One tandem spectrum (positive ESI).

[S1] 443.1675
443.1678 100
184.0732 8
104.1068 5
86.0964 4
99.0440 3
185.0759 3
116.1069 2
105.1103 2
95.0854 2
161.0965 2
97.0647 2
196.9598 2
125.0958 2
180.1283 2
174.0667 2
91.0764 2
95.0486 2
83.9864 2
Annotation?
Small ions: 116.1069 C6H14NO+, 104.1068 C5H14NO+, 99.0440 C5H7O2+, 97.0647 C6H9O+, 95.0854 C7H11+, 86.0964 C5H12N+. Commonly read as 104.1068 (choline), though other structures fit. RT = 2.9 min

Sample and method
Study organism: Homo sapiens
MS platform: Q Exactive
Sample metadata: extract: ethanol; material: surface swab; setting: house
Title: Homechem LCMS data
